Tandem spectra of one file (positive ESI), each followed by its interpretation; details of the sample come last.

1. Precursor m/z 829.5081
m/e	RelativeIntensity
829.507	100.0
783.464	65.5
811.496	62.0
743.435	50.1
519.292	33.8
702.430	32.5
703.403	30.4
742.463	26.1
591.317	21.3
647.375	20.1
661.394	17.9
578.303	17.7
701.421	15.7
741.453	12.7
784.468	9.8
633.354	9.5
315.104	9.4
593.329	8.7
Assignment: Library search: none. Formula: undetermined. Losses from the precursor: H2O to 811.496, C2H6O to 783.464. Retention 13.7 min.

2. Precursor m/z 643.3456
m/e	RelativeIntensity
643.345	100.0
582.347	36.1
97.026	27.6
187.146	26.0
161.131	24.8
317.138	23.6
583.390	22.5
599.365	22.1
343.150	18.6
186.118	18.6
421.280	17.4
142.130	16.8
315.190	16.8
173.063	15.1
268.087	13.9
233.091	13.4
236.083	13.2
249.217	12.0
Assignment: Composition C34H52NaO10+; not identified further. This scan alone may not settle the call. Retention 13.7 min.

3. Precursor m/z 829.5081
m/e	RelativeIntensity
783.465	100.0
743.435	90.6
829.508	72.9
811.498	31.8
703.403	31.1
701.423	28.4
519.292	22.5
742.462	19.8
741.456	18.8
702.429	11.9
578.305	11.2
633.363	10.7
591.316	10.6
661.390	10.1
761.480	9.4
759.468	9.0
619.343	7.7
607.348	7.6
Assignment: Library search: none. Formula: undetermined. Losses from the precursor: H2O to 811.498, C2H6O to 783.465. Retention 13.7 min.

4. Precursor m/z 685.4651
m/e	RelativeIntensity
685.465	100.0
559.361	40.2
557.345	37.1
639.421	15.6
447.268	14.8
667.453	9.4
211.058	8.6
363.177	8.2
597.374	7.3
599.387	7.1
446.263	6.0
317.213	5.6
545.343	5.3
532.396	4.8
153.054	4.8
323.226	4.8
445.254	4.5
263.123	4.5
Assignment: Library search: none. Formula: undetermined. Losses from the precursor: H2O to 667.453, C2H6O to 639.421. Retention 13.7 min.

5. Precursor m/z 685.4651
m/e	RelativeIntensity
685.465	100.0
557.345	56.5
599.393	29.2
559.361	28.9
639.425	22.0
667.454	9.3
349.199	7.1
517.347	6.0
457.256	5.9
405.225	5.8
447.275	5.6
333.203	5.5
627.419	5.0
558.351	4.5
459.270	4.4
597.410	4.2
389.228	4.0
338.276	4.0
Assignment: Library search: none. Formula: undetermined. Losses from the precursor: H2O to 667.454. Retention 13.8 min.

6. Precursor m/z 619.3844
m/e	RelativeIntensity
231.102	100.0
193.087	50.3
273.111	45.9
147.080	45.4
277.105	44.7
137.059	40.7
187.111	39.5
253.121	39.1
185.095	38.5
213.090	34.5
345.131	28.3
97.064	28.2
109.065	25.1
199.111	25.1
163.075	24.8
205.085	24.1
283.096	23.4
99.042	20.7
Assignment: Best ion formula, uncertain: C35H55O9+. (p = 0.87). Retention 13.9 min.
Assigned peaks: 97.064: C6H9O+; 109.065: C7H9O+; 137.059: C8H9O2+; 147.080: C10H11O+; 163.075: C10H11O2+; 185.095: C13H13O+; 187.111: C13H15O+; 199.111: C14H15O+; 205.085: C12H13O3+; 213.090: C14H13O2+; 231.102: C14H15O3+; 273.111: C16H17O4+; 283.096: C17H15O4+

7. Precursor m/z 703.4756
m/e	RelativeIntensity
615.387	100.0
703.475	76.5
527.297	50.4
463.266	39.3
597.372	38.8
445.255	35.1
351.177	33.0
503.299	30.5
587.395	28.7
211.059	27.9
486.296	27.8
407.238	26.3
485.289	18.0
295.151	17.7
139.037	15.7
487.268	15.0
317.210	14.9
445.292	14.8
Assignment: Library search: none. Formula: undetermined. Retention 14.0 min.

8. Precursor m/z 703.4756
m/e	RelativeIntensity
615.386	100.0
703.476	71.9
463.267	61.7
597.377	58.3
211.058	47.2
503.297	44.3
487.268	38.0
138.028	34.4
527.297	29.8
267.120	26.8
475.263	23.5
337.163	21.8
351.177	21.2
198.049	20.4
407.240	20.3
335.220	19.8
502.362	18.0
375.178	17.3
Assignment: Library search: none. Formula: undetermined. Retention 14.0 min.

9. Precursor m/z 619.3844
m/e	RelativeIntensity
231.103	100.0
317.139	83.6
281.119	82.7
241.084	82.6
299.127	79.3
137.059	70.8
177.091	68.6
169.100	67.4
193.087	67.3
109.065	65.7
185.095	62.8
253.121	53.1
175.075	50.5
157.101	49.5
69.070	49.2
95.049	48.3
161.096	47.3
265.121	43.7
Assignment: Best ion formula, uncertain: C35H55O9+. (p = 0.87). Retention 14.0 min.
Assigned peaks: 69.070: C5H9+; 95.049: C6H7O+; 109.065: C7H9O+; 137.059: C8H9O2+; 157.101: C12H13+; 161.096: C11H13O+; 169.100: C13H13+; 175.075: C11H11O2+; 177.091: C11H13O2+; 185.095: C13H13O+; 299.127: C18H19O4+
Chance of each structure for C35H58O11 [M+H-2H2O]+: Filipin III, CCCCCC(O)C1C(=O)OC(C)C(O)C=CC=CC=CC=CC=C(C)C(O)CC(O)CC(O)CC(O)CC(O)CC(O)CC1O (0.25); not listed (0.75)

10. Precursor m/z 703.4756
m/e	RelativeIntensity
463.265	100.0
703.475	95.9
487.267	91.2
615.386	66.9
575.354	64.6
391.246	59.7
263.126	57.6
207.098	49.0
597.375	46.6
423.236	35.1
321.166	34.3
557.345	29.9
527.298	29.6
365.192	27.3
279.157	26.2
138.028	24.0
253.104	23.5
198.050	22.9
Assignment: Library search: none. Formula: undetermined. Retention 14.0 min.

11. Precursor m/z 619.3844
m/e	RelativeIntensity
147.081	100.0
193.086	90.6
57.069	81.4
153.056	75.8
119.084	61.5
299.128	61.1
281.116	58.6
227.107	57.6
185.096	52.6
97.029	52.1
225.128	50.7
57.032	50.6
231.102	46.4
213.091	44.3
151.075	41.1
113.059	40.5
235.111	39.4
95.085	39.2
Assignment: Best ion formula, uncertain: C35H55O9+. (p = 0.83). Retention 14.0 min.
Assigned peaks: 57.069: C4H9+; 95.085: C7H11+; 147.081: C10H11O+; 151.075: C9H11O2+; 185.096: C13H13O+; 193.086: C11H13O3+; 213.091: C14H13O2+; 225.128: C16H17O+; 227.107: C15H15O2+; 231.102: C14H15O3+; 235.111: C17H15O+; 299.128: C18H19O4+

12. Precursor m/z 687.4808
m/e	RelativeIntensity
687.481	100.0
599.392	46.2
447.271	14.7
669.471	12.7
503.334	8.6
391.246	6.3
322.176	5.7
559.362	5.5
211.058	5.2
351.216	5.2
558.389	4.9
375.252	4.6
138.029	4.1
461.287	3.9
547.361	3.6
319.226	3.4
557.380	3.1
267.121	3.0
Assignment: Best ion formula, uncertain: C39H68NaO8+. (p = 0.56). Retention 14.0 min.
Assigned peaks: 211.058: C8H12NaO5+; 319.226: C20H31O3+; 351.216: C20H31O5+; 375.252: C23H35O4+; 447.271: C24H40NaO6+; 461.287: C25H42NaO6+; 557.380: C32H54NaO6+ (C7H14O2 lost); 558.389: C32H55NaO6+•; 559.362: C31H52NaO7+ (C8H16O lost); 599.392: C34H56NaO7+ (C5H12O lost); 669.471: C39H66NaO7+ (H2O lost); 687.481: precursor

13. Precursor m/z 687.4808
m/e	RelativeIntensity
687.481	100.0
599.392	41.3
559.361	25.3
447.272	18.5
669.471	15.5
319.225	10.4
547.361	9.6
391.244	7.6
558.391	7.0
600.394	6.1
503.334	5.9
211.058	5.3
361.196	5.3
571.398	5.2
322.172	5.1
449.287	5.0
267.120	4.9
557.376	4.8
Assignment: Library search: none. Formula: undetermined. Retention 14.1 min.

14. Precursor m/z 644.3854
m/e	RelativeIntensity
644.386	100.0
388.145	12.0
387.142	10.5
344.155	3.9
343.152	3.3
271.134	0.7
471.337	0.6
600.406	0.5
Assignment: Best ion formula, uncertain: C35H56NaO9+. What was isolated is the M+1 isotope of that ion. Retention 14.1 min.

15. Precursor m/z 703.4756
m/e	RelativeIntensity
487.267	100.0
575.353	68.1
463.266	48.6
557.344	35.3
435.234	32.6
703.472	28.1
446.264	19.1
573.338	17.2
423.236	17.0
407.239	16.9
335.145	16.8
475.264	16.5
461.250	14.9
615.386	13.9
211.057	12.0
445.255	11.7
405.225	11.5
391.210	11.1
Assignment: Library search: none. Formula candidates: C39H68NaO9+, score 0.38. Retention 14.1 min.

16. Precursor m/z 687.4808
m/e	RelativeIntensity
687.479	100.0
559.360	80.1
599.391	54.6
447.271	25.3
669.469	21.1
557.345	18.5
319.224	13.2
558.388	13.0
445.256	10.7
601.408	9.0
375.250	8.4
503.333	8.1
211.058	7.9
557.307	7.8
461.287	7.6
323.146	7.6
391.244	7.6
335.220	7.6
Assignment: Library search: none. Formula candidates: C39H68NaO8+, score 0.46. Losses from the precursor: H2O to 669.469. Retention 14.1 min.

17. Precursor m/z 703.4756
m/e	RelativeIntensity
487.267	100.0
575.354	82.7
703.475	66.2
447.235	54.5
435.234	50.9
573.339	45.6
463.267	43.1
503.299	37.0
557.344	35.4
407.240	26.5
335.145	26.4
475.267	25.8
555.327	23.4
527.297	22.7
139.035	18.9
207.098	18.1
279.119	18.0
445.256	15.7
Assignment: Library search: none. Formula: undetermined. Retention 14.1 min.

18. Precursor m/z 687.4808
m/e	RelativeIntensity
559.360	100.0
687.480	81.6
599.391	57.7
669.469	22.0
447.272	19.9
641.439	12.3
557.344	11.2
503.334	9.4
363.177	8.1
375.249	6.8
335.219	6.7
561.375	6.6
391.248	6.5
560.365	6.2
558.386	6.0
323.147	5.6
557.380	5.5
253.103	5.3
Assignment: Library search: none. Formula: undetermined. Losses from the precursor: H2O to 669.469, C2H6O to 641.439. Retention 14.1 min.

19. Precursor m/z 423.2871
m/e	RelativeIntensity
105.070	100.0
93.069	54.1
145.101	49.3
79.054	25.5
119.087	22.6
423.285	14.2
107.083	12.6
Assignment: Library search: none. Formula: undetermined. Low-mass fragments fit 145.101 C11H13+, 105.070 C8H9+, 79.054 C6H7+. Retention 14.1 min.

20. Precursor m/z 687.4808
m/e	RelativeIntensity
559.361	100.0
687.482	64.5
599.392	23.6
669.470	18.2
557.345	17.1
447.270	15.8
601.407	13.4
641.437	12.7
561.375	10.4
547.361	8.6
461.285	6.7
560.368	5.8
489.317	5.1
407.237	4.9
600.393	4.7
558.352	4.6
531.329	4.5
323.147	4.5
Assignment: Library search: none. Formula candidates: C39H68NaO8+, score 0.78. If right, neutral C39H68O8, [M+Na]+. Assuming C39H68NaO8+: assigned ions: 669.470 C39H66NaO7+, 641.437 C37H62NaO7+, 599.392 C34H56NaO7+, 561.375 C31H54NaO7+, 559.361 C31H52NaO7+, 557.345 C31H50NaO7+, 531.329 C29H48NaO7+, 489.317 C27H46NaO6+, 461.285 C25H42NaO6+, 447.270 C24H40NaO6+, 323.147 C15H24NaO6+. Losses from the precursor: H2O to 669.470, C2H6O to 641.437. Retention 14.1 min.

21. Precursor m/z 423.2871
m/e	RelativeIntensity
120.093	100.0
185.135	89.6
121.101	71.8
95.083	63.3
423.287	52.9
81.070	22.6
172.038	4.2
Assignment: [M+Na]+ of C26H40O3; best candidate, uncertain: testosterone enanthate, CCCCCCC(=O)OC1CCC2C3CCC4=CC(=O)CCC4(C)C3CCC12C. (p = 0.61). Retention 14.2 min.
Assigned peaks: 81.070: C6H9+; 120.093: C9H12+•; 121.101: C9H13+; 423.287: precursor
Chance of each structure for C26H40O3 [M+Na]+: testosterone enanthate, CCCCCCC(=O)OC1CCC2C3CCC4=CC(=O)CCC4(C)C3CCC12C (0.61); not listed (0.39)

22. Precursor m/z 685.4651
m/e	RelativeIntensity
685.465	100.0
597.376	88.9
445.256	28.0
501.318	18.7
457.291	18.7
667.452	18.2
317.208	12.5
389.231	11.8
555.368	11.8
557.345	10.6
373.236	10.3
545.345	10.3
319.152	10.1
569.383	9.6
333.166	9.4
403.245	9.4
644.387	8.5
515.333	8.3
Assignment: Best ion formula, uncertain: C39H66NaO8+. (p = 0.58). Retention 14.2 min.
Assigned peaks: 317.208: C18H30NaO3+; 319.152: C16H24NaO5+; 333.166: C17H26NaO5+; 373.236: C23H33O4+; 389.231: C23H33O5+; 403.245: C22H36NaO5+; 445.256: C24H38NaO6+; 457.291: C26H42NaO5+; 501.318: C28H46NaO6+ (C11H20O2 lost); 515.333: C29H48NaO6+ (C10H18O2 lost); 557.345: C31H50NaO7+ (C8H16O lost); 597.376: C34H54NaO7+ (C5H12O lost); 667.452: C39H64NaO7+ (H2O lost); 685.465: precursor

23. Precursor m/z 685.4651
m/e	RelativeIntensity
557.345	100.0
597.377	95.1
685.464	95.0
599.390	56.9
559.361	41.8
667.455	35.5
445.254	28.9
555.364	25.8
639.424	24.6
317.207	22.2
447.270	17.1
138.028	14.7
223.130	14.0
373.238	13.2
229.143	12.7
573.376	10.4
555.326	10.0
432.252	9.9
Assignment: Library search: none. Formula candidates: C39H66NaO8+, score 0.81. If right, neutral C39H66O8, [M+Na]+. Assuming C39H66NaO8+: fragments: 667.455 C39H64NaO7+, 639.424 C37H60NaO7+, 599.390 C34H56NaO7+, 597.377 C34H54NaO7+, 557.345 C31H50NaO7+, 555.364 C32H52NaO6+, 555.326 C31H48NaO7+, 447.270 C24H40NaO6+, 445.254 C24H38NaO6+, 373.238 C23H33O4+, 229.143 C12H21O4+, 223.130 C11H20NaO3+. Losses from the precursor: H2O to 667.455, C2H6O to 639.424. Retention 14.3 min.

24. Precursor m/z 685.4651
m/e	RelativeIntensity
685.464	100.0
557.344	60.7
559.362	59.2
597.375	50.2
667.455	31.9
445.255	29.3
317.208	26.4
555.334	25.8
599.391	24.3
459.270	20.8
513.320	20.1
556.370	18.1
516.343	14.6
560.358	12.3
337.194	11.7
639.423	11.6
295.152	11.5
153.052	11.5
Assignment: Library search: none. Formula: undetermined. Losses from the precursor: H2O to 667.455, C2H6O to 639.423. Retention 14.3 min.

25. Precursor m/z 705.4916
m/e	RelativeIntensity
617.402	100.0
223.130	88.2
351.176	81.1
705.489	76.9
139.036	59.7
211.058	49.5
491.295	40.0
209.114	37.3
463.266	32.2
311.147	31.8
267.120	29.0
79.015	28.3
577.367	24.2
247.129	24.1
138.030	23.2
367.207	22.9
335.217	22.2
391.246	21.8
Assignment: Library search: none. Formula: undetermined. Low-mass fragments fit 138.030 C5H4N3O2+. Retention 14.3 min.

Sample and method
Species: Austrobuxus carunculatus
Preparation in this study: Fruit extracted with ethyl acetate; Agilent 6540 Q-TOF LC-MS/MS, DDA, positive ionisation.
Run details: method: Agilent 6540 Q-TOF, DDA, positive mode; material: fruit; extract: ethyl acetate
Dataset: Austrobuxus carunculatus submission
MassIVE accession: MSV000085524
